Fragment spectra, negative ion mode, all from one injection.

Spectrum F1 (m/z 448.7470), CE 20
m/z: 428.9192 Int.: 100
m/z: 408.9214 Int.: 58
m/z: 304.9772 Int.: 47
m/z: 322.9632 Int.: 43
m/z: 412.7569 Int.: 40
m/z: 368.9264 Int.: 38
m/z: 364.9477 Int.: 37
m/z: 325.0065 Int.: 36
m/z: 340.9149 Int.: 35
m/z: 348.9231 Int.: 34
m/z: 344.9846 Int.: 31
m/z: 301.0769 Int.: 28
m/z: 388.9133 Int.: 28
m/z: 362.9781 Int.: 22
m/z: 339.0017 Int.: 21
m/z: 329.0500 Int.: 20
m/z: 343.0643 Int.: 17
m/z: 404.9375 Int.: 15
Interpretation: Likely inorganic or metal-containing ion. RT = 4.1 min

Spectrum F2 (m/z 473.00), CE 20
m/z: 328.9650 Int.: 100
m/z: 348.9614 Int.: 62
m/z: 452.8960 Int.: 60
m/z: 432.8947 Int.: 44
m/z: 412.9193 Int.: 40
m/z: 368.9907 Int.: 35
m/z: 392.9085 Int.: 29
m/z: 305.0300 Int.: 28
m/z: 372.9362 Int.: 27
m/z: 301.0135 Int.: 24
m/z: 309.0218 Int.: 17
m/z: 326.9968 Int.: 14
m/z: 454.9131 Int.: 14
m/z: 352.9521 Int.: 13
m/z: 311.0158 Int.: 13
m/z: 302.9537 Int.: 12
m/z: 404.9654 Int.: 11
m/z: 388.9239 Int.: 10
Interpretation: Likely inorganic or metal-containing ion. RT = 3.4 min

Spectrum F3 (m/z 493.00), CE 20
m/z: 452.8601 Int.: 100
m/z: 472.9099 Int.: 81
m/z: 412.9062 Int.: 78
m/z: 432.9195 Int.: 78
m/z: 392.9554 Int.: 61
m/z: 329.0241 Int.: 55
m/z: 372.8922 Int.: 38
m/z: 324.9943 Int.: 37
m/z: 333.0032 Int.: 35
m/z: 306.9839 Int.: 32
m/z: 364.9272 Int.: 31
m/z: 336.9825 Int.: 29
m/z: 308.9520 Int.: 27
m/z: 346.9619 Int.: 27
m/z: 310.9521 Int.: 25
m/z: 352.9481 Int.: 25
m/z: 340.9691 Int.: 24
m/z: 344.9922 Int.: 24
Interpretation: Likely inorganic or metal-containing ion. RT = 4.2 min

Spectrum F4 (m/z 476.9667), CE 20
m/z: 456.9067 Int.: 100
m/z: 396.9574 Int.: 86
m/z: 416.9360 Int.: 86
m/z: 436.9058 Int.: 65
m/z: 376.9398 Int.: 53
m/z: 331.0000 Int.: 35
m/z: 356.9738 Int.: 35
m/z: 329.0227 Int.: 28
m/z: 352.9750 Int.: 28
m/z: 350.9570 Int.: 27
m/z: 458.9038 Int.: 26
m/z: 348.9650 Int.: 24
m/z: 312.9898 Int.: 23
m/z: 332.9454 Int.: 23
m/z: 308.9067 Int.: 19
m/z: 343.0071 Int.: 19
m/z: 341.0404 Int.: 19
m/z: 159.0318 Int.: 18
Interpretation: Likely inorganic or metal-containing ion. RT = 4.3 min

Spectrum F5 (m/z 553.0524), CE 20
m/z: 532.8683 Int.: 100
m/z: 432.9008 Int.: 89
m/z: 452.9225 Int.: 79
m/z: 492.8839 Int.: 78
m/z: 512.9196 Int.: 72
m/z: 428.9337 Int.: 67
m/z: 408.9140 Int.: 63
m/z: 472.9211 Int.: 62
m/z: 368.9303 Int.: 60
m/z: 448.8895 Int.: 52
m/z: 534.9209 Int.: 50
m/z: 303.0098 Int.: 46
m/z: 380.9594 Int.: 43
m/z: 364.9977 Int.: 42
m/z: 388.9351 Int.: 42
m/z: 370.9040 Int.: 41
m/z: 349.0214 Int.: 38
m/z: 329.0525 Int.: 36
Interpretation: Likely inorganic or metal-containing ion. RT = 4.0 min

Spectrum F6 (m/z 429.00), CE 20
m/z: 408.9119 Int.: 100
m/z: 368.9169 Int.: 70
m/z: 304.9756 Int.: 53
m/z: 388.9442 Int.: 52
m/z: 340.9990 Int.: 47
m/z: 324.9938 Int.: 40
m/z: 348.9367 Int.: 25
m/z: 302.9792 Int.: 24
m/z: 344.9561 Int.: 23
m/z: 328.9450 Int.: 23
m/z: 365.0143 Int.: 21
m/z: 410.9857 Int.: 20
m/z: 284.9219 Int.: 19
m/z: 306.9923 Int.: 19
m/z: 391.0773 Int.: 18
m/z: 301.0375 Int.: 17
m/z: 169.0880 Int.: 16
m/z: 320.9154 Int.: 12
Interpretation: Likely inorganic or metal-containing ion. RT = 3.5 min

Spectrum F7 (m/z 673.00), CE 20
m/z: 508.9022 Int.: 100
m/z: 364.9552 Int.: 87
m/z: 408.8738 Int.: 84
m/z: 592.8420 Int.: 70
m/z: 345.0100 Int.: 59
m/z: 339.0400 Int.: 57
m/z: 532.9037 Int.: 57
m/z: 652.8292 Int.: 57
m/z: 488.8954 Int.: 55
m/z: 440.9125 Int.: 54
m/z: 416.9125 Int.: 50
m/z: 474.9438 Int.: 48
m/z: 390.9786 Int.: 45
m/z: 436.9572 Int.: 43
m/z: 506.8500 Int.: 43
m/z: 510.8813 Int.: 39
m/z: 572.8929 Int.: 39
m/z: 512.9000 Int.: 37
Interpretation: Likely inorganic or metal-containing ion. RT = 3.2 min

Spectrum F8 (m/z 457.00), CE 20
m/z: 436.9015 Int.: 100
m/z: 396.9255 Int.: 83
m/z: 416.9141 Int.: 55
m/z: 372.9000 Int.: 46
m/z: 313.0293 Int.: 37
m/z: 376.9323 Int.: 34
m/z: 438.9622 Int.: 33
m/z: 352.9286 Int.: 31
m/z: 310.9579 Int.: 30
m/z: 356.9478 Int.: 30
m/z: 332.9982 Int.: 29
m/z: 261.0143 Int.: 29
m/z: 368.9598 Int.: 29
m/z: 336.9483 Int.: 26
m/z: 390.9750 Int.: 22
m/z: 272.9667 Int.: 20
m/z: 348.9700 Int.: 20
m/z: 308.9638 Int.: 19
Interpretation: Likely inorganic or metal-containing ion. RT = 3.6 min

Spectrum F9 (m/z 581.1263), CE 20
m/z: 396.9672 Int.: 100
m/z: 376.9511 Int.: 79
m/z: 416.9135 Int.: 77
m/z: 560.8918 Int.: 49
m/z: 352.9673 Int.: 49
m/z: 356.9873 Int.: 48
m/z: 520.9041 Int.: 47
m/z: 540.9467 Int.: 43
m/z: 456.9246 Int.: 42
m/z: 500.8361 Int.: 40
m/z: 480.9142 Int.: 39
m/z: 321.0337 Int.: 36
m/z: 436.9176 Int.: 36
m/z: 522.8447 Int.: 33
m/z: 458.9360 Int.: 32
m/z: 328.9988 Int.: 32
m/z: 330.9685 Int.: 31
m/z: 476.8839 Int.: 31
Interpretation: Likely inorganic or metal-containing ion. RT = 3.7 min

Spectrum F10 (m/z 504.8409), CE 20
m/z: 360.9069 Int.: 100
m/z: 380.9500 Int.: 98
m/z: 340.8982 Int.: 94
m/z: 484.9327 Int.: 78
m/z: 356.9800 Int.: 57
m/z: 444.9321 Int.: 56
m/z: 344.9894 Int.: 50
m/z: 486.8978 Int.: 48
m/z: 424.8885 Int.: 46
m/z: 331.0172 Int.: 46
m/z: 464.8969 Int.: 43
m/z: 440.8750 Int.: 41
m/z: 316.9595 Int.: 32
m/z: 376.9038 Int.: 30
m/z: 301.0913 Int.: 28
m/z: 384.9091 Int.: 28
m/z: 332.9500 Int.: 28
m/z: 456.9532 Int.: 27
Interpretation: Likely inorganic or metal-containing ion. RT = 3.6 min

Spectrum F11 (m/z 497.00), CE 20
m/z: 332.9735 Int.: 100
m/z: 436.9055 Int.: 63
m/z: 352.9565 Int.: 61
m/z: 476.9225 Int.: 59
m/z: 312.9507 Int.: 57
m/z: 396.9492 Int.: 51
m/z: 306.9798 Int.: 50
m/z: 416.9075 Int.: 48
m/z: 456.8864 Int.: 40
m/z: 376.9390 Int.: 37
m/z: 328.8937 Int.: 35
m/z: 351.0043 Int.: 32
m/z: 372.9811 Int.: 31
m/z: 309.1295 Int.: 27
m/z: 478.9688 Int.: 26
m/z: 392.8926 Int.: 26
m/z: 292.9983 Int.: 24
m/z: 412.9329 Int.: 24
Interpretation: Likely inorganic or metal-containing ion. RT = 3.9 min

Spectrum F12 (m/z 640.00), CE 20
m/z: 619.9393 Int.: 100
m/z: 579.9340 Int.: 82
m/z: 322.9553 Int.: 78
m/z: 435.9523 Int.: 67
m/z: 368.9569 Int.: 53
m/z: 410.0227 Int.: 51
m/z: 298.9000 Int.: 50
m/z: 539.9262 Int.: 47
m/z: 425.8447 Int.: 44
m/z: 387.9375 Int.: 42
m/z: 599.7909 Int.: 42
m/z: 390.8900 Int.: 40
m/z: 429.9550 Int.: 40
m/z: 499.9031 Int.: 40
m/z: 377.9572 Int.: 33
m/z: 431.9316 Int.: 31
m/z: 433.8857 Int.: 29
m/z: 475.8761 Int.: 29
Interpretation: Likely inorganic or metal-containing ion. RT = 4.5 min

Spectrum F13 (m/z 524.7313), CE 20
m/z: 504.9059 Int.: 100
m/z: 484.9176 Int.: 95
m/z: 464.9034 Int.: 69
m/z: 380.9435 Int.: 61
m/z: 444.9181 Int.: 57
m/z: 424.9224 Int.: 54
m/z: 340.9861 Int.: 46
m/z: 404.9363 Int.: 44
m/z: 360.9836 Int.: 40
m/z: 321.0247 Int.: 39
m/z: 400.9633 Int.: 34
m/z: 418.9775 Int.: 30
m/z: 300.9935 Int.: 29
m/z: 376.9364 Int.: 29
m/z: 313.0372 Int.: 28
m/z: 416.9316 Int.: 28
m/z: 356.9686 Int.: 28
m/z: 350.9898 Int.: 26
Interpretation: Likely inorganic or metal-containing ion. RT = 4.2 min

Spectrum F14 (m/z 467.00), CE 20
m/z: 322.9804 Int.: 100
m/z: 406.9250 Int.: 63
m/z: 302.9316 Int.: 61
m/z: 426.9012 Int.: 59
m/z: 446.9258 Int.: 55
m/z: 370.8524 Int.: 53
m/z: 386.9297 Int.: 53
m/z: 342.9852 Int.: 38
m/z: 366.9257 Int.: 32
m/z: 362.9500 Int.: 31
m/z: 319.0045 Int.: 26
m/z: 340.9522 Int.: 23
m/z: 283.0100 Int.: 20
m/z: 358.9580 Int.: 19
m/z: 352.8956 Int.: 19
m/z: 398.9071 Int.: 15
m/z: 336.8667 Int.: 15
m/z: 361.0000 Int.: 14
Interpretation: Likely inorganic or metal-containing ion. RT = 3.5 min

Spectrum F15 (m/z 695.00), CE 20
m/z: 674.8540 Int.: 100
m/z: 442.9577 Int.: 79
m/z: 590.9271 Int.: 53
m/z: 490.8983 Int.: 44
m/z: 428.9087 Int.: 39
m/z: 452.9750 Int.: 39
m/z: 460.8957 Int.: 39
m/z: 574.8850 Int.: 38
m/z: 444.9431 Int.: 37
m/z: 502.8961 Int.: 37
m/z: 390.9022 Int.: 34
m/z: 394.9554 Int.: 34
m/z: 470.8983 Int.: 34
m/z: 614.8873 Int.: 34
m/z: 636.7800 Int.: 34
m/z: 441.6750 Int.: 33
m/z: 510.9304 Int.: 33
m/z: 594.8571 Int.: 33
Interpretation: Likely inorganic or metal-containing ion. RT = 3.8 min

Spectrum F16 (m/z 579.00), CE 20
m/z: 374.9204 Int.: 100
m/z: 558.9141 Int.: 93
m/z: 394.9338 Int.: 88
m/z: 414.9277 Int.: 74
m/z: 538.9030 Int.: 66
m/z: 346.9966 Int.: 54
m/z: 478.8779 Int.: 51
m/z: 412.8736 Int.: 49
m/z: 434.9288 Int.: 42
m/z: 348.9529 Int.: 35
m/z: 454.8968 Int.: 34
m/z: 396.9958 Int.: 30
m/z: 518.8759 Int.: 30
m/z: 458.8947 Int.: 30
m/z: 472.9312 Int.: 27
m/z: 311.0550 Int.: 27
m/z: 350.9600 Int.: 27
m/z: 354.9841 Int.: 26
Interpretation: Likely inorganic or metal-containing ion. RT = 4.7 min

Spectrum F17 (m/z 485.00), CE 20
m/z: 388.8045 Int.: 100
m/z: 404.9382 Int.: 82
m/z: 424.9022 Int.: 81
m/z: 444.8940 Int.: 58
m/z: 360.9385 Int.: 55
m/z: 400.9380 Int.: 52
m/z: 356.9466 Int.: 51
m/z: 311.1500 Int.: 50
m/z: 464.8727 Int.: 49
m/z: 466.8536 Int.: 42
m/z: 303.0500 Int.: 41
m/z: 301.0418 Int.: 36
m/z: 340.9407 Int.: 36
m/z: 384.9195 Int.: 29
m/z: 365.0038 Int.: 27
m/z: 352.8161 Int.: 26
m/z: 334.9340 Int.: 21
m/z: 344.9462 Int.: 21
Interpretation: Likely inorganic or metal-containing ion. RT = 3.2 min

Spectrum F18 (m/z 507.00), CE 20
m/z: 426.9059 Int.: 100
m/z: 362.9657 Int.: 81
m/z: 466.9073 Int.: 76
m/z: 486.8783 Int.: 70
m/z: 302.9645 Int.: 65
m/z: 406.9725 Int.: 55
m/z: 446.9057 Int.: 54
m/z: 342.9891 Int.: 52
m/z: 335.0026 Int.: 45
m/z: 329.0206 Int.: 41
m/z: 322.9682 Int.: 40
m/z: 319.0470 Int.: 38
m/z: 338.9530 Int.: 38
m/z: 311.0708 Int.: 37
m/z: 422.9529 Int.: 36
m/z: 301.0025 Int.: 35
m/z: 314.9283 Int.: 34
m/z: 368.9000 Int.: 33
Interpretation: Likely inorganic or metal-containing ion. RT = 3.4 min

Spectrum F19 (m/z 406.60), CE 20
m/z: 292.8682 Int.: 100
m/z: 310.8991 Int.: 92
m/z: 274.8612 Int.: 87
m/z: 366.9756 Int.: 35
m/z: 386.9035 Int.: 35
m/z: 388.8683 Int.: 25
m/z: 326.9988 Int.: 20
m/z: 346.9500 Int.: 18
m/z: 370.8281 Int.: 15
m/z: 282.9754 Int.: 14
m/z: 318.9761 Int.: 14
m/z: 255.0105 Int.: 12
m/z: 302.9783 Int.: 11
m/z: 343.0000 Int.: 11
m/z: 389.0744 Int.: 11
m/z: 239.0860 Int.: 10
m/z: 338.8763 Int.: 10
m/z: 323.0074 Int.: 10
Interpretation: Likely inorganic or metal-containing ion. RT = 3.7 min

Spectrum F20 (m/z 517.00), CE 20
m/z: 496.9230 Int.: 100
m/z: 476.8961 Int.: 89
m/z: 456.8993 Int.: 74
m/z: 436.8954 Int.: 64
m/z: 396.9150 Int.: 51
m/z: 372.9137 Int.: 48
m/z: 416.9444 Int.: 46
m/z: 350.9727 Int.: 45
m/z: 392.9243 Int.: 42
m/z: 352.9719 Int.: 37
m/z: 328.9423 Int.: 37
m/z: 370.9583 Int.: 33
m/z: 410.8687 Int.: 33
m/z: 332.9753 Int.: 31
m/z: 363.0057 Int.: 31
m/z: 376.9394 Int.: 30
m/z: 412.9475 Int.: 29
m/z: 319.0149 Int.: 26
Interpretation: Likely inorganic or metal-containing ion. RT = 4.3 min

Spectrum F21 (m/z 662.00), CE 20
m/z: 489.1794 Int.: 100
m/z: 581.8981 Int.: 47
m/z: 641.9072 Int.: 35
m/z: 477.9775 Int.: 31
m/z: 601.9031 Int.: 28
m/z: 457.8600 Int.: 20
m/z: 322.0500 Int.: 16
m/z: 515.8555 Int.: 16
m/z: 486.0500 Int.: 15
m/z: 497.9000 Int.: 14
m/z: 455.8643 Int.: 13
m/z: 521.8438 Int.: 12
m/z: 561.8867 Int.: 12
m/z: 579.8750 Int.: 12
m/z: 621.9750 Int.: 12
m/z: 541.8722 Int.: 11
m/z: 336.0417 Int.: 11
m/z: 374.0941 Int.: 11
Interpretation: Likely inorganic or metal-containing ion. RT = 4.6 min

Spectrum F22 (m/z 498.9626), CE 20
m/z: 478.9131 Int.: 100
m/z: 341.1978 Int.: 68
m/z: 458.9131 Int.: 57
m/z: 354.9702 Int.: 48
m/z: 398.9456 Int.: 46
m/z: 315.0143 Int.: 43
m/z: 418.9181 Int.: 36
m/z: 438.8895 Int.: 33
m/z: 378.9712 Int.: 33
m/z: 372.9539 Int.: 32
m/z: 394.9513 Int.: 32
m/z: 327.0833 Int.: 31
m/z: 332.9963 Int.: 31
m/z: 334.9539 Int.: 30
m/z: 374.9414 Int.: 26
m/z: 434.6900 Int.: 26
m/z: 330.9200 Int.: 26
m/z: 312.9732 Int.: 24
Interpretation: Likely inorganic or metal-containing ion. RT = 4.2 min

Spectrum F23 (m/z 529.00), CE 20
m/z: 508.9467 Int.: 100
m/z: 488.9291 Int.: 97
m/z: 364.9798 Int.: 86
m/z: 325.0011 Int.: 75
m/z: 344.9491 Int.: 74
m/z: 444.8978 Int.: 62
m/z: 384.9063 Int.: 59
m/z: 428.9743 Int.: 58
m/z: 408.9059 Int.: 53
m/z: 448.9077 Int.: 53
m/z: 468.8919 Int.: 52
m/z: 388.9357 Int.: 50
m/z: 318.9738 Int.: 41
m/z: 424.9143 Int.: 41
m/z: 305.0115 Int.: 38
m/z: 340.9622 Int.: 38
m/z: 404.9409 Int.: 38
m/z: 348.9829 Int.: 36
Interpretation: Likely inorganic or metal-containing ion. RT = 3.9 min

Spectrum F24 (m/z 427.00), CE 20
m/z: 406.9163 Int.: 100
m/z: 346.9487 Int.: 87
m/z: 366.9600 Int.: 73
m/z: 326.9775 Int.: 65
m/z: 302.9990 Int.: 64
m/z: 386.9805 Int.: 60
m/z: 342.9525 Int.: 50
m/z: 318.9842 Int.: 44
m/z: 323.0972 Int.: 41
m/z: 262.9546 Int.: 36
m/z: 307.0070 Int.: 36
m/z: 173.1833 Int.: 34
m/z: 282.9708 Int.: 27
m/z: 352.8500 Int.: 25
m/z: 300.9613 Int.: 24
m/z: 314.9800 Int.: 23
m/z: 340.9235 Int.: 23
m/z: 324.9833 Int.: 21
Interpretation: Likely inorganic or metal-containing ion. RT = 3.2 min

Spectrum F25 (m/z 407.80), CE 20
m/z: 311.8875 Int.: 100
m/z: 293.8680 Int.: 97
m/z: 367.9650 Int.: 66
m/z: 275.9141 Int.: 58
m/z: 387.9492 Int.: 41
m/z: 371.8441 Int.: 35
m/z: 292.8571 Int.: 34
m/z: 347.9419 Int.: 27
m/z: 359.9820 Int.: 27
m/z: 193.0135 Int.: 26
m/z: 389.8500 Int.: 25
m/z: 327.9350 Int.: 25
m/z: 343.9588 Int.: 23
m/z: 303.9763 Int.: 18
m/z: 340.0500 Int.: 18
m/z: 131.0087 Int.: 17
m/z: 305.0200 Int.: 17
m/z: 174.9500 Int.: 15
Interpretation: Likely inorganic or metal-containing ion. RT = 3.4 min

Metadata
Organism or sample type: Mus musculus
Mass spectrometer: ABI Sciex 5500 QTrap
Genotype: wild type
Material: embryonic eye lens
Method: precursor scan 283, negative mode, C18
Time: embryonic day 18.5
Sample: chromatography: Reversed phase; Thermo Accucore C18 (100 x 4.6mm, 2um)
Title: Deficiency in glutathione peroxidase 4 (GPX4) results in abnormal lens development and newborn cataract
Repository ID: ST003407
